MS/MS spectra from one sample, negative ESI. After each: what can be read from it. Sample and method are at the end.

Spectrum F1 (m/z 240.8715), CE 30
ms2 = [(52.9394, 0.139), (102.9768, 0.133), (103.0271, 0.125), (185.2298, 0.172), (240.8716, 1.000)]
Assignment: Reads as inorganic or metal-containing ion. This scan alone may not settle the call. RT 3.1 min.

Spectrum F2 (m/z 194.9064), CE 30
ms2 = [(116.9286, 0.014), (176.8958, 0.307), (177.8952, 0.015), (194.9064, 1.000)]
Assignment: Reads as inorganic or metal-containing ion. RT 3.1 min.

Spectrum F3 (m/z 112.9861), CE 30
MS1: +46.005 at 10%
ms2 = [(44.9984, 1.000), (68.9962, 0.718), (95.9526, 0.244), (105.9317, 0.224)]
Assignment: Ion formula C2F3O2-; adduct and structure open. Much of the strong signal is not assigned to this ion. RT 3.1 min.

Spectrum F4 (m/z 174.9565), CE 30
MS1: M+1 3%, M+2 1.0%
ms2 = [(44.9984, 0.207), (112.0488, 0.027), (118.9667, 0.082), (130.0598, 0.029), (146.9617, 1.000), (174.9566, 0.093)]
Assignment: Reads as inorganic or metal-containing ion. This scan alone may not settle the call. RT 3.1 min.

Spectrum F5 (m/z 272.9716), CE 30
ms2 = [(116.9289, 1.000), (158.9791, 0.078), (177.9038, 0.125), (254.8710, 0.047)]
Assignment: Reads as inorganic or metal-containing ion. The spectrum may be mixed. RT 3.1 min.

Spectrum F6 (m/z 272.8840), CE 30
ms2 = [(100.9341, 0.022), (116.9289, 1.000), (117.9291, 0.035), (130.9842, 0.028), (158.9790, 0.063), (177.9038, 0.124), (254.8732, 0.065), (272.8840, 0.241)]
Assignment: Reads as inorganic or metal-containing ion. RT 3.1 min.

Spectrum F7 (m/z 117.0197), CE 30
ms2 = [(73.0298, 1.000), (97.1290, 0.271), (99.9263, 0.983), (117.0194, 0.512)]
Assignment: Likely formula C4H6O4 ([M-H]-, ion C4H5O4-). The spectrum may be mixed. RT 3.1 min.

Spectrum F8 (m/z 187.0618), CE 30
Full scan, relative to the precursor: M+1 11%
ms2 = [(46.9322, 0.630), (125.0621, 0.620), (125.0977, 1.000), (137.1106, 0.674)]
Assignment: Ion formula C8H11O5-; adduct and structure open. This scan alone may not settle the call. Much of the strong signal is not assigned to this ion. RT 3.1 min.

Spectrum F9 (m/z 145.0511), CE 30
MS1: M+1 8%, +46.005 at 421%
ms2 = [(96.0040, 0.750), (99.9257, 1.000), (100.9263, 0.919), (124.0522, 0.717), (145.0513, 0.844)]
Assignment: Ion formula C6H9O4-; adduct and structure open. Much of the strong signal is not assigned to this ion. RT 3.1 min.

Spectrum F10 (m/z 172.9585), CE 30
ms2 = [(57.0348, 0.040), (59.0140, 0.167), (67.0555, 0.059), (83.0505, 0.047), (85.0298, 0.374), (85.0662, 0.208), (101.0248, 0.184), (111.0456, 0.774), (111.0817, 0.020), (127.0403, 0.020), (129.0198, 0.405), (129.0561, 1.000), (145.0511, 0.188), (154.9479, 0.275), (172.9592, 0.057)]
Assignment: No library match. No confident formula. The spectrum may be mixed. RT 3.1 min.

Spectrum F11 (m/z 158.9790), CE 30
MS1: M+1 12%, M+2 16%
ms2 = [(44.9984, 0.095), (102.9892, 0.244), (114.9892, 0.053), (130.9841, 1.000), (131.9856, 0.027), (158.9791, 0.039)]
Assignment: Reads as magnesium adduct ion (MgC3H3O6-). RT 3.1 min.

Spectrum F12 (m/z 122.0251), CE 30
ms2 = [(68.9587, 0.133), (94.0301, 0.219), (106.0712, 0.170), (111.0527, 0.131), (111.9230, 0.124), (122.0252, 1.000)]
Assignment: Likely formula C6H5NO2 ([M-H]-, ion C6H4NO2-). RT 3.1 min.

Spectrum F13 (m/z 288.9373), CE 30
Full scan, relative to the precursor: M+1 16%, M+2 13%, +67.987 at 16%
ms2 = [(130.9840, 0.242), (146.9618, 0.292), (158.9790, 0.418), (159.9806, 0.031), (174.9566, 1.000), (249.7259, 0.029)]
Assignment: Reads as inorganic or metal-containing ion. RT 3.1 min.

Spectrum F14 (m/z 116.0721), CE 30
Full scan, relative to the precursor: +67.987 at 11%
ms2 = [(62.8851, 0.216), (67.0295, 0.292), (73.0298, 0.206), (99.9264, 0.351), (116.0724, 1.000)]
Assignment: Likely formula C5H11NO2 ([M-H]-, ion C5H10NO2-). RT 3.1 min.

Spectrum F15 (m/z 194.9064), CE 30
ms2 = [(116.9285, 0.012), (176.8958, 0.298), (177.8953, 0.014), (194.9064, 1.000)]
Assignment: Reads as inorganic or metal-containing ion. RT 3.1 min.

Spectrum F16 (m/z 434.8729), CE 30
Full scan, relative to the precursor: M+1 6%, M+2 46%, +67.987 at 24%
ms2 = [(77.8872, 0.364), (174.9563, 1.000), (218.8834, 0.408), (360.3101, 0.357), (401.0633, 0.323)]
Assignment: Reads as inorganic or metal-containing ion. RT 3.1 min.

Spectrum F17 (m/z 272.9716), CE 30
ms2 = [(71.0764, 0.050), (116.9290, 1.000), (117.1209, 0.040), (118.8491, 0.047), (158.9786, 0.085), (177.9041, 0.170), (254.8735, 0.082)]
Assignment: Reads as inorganic or metal-containing ion. The spectrum may be mixed. RT 3.1 min.

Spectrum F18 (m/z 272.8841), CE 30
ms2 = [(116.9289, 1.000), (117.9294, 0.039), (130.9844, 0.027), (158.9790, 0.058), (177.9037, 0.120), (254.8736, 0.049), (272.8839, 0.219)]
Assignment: Reads as inorganic or metal-containing ion. RT 3.2 min.

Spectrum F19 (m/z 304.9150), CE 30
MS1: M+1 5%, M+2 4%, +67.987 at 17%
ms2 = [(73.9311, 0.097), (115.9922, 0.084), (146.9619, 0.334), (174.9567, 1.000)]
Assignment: Reads as inorganic or metal-containing ion. This scan alone may not settle the call. RT 3.2 min.

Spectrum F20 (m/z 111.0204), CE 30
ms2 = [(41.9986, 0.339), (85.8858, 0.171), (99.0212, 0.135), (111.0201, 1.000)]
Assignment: Likely formula C4H4N2O2 ([M-H]-, ion C4H3N2O2-). RT 3.2 min.
Candidates for C4H4N2O2 [M-H]-, with the chance of each: Uracil, O=c1cc[nH]c(=O)[nH]1, p=43%; 4-hydroxy-1H-pyrimidin-6-one, O=c1cc(O)nc[nH]1, p=4%; not listed, p=53%

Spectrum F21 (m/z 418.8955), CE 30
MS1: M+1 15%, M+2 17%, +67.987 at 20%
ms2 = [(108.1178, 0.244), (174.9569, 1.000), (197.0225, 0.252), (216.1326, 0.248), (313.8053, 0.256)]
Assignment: Reads as inorganic or metal-containing ion. This scan alone may not settle the call. RT 3.2 min.

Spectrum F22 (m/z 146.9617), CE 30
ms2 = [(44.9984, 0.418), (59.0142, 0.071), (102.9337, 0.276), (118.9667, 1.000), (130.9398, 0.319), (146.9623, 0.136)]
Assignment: Reads as inorganic or metal-containing ion. This scan alone may not settle the call. RT 3.2 min.

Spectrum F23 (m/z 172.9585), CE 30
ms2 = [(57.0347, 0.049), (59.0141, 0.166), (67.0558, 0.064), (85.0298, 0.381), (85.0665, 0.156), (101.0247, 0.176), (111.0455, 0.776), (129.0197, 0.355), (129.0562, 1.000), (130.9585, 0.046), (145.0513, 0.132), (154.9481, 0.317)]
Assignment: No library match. No confident formula. Neutral losses: H2O to 154.9481. The spectrum may be mixed. RT 3.2 min.

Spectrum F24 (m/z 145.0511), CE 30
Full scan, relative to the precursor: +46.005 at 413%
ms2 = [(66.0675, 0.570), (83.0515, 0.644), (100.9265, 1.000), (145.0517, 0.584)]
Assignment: Ion formula C6H9O4-; adduct and structure open. Much of the strong signal is not assigned to this ion. RT 3.2 min.

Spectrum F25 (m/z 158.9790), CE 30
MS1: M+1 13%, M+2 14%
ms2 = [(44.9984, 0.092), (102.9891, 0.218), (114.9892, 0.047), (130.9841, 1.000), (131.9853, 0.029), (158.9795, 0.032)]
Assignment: Reads as magnesium adduct ion (MgC3H3O6-). RT 3.2 min.

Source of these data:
Sample origin: Chryseobacterium timonianum
Acquired on: Thermo Orbitrap Exploris 120
Preparation in this study: Milk culture extracted with methanol and methyl tert-butyl ether, filtered 0.22 um; reversed-phase UHPLC (HSS T3) on Orbitrap, full scan m/z 70-1050, positive and negative ESI; Compound Discoverer.
Material: sterilized milk culture
Treatment: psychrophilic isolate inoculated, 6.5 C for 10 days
Strain: isolate C5
Method: negative ion mode
Group: psychrophile
Title: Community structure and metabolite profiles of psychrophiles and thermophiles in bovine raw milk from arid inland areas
